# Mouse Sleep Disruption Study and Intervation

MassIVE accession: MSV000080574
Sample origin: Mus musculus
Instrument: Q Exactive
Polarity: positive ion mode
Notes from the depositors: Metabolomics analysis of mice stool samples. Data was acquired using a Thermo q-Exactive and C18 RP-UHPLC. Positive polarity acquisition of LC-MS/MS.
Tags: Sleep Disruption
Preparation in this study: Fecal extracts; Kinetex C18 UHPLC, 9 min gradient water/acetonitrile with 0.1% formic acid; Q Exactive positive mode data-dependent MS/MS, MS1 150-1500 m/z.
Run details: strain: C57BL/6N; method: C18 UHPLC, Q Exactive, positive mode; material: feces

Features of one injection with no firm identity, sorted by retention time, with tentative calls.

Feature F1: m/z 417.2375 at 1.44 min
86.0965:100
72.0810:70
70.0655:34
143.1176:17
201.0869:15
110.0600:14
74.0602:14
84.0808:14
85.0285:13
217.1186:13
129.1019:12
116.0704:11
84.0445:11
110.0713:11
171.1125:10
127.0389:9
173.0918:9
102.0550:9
Candidate ion formulas, none certain: C23H33N2O5+ (score 0.41, explains 96%). By mass alone: 173.0918 C7H13N2O3+, 116.0704 C5H10NO2+, 102.0550 C4H8NO2+, 86.0965 C5H12N+, 85.0285 C4H5O2+, 84.0808 C5H10N+, 84.0445 C4H6NO+, 74.0602 C3H8NO+, 72.0810 C4H10N+, 70.0655 C4H8N+. Commonly read as 86.0965 (leucine or isoleucine immonium), 70.0655 (proline immonium), though other structures fit.

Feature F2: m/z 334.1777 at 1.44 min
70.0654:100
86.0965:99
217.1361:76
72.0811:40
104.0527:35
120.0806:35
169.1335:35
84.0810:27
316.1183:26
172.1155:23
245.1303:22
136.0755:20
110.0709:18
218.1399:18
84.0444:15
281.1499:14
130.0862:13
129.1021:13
C14H28N3O4S+; most likely C14H27N3O4S as [M+H]+. No structure assigned.
Peak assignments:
  217.1361 C10H21N2OS+
  172.1155 C9H18NS+
  169.1335 C9H17N2O+
  136.0755 C8H10NO+
  130.0862 C6H12NO2+
  129.1021 C6H13N2O+
  110.0709 C5H8N3+
  104.0527 C4H10NS+
  86.0965 C5H12N+
  84.0810 C5H10N+
  84.0444 C4H6NO+
  72.0811 C4H10N+
  70.0654 C4H8N+

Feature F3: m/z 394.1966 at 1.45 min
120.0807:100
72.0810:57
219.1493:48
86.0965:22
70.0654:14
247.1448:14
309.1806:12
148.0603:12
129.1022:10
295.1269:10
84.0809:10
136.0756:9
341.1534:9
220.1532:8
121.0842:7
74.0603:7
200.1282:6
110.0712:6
[M+H]+ of C19H27N3O6; a weak lead is Val-Phe-Glu, CC(C)C(N)C(=O)NC(Cc1ccccc1)C(=O)NC(CCC(=O)O)C(=O)O or something close to it.
Peak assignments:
  309.1806 C16H25N2O4+
  247.1448 C14H19N2O2+
  219.1493 C13H19N2O+
  200.1282 C10H18NO3+
  148.0603 C5H10NO4+
  136.0756 C8H10NO+
  129.1022 C6H13N2O+
  110.0712 C5H8N3+
  86.0965 C5H12N+
  84.0809 C5H10N+
  74.0603 C3H8NO+
  72.0810 C4H10N+
  70.0654 C4H8N+
Ranked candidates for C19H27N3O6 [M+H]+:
  Val-Phe-Glu, CC(C)C(N)C(=O)NC(Cc1ccccc1)C(=O)NC(CCC(=O)O)C(=O)O: 0.54
  not listed: 0.46

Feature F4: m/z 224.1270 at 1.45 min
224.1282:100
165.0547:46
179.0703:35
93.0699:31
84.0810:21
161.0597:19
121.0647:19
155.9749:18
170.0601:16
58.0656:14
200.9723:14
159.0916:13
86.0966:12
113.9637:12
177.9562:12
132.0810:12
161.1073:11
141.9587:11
Best ion formula, uncertain: C12H18NO3+.
Peak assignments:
  224.1282 precursor
  179.0703 C10H11O3+
  165.0547 C9H9O3+
  161.0597 C10H9O2+
  132.0810 C9H10N+
  121.0647 C8H9O+
  93.0699 C7H9+
  86.0966 C5H12N+
  84.0810 C5H10N+
  58.0656 C3H8N+

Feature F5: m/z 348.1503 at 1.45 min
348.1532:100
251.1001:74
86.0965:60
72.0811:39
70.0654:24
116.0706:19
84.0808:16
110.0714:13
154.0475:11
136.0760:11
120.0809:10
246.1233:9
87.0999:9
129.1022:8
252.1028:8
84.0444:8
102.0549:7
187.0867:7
C15H23N3NaO5+; most likely C15H23N3O5 as [M+Na]+. No structure assigned.
Peak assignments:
  348.1532 precursor
  251.1001 C10H16N2NaO4+
  246.1233 C13H16N3O2+
  187.0867 C11H11N2O+
  154.0475 C5H9NNaO3+
  136.0760 C8H10NO+
  129.1022 C6H13N2O+
  116.0706 C5H10NO2+
  110.0714 C5H8N3+
  102.0549 C4H8NO2+
  86.0965 C5H12N+
  84.0808 C5H10N+
  84.0444 C4H6NO+
  72.0811 C4H10N+
  70.0654 C4H8N+

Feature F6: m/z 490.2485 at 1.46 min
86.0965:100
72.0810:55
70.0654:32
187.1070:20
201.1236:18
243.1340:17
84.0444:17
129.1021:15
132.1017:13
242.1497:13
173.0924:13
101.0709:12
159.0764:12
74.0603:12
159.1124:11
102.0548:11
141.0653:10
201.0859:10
Best ion formula, uncertain: C20H36N5O9+.
Peak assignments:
  243.1340 C11H19N2O4+
  242.1497 C11H20N3O3+
  201.1236 C9H17N2O3+
  187.1070 C8H15N2O3+
  173.0924 C7H13N2O3+
  159.1124 C7H15N2O2+
  159.0764 C6H11N2O3+
  141.0653 C6H9N2O2+
  132.1017 C6H14NO2+
  129.1021 C6H13N2O+
  102.0548 C4H8NO2+
  101.0709 C4H9N2O+
  86.0965 C5H12N+
  84.0444 C4H6NO+
  74.0603 C3H8NO+
  72.0810 C4H10N+
  70.0654 C4H8N+

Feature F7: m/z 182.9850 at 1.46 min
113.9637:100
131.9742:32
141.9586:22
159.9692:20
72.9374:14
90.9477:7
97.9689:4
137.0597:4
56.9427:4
Reads as inorganic or metal-containing ion.

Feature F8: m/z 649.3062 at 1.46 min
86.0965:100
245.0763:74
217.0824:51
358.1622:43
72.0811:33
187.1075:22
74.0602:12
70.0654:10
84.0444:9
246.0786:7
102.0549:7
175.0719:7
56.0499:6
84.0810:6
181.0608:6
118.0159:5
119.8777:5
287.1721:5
C26H45N6O13+; most likely C26H44N6O13 as [M+H]+. No structure assigned.
Peak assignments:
  287.1721 C12H23N4O4+
  245.0763 C9H13N2O6+
  187.1075 C8H15N2O3+
  181.0608 C8H9N2O3+
  102.0549 C4H8NO2+
  86.0965 C5H12N+
  84.0810 C5H10N+
  84.0444 C4H6NO+
  74.0602 C3H8NO+
  72.0811 C4H10N+
  70.0654 C4H8N+
  56.0499 C3H6N+
